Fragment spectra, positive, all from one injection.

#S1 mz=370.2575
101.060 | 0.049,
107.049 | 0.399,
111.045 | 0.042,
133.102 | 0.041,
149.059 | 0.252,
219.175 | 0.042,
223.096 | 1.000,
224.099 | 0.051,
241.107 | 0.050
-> Ion formula C20H36NO5+; adduct and structure open. Some main peaks are unassigned, so the spectrum may be mixed. Retention time: 541 s.

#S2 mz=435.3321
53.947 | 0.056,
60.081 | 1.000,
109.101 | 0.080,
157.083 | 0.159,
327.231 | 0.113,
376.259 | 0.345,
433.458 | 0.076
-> Precursor loses C3H9N to 376.259. By mass alone: 109.101 C8H13+, 60.081 C3H10N+. Tentative formulas, best first: C24H43N4O3+ 0.27. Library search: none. Retention time: 543 s.

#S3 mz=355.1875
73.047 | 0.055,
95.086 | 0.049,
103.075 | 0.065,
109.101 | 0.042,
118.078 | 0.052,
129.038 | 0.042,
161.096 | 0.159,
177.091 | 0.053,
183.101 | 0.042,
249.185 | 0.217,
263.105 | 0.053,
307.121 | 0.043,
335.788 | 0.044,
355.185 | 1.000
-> By mass alone: 109.101 C8H13+, 103.075 C5H11O2+, 95.086 C7H11+. Tentative formulas, best first: C22H27O4+ 0.16. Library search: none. Retention time: 548 s.

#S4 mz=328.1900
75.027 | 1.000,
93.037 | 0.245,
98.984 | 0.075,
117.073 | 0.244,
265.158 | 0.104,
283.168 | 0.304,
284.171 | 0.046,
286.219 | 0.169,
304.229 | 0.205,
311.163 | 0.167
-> Tentative composition C20H26NO3+. This ion alone may not settle the call. Some main peaks are unassigned, so the spectrum may be mixed. Retention time: 584 s.

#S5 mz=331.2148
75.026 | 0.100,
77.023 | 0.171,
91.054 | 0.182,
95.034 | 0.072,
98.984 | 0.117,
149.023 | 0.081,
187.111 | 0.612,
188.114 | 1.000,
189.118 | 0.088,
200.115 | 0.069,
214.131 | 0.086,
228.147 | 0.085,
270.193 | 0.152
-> By mass alone: 91.054 C7H7+, 77.023 C2H5O3+. Formula: undetermined. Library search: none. Retention time: 622 s.

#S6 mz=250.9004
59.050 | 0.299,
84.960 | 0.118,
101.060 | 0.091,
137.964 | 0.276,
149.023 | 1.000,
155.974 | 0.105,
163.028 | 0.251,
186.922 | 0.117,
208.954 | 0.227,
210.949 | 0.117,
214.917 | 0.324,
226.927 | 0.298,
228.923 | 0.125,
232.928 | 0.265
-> Formula: undetermined. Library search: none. Retention time: 855 s.

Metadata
Listed for the study as a whole: Bacteria, Fungi
MS platform: Q Exactive Plus
Setting: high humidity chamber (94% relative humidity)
Material: building material coupon swab
Data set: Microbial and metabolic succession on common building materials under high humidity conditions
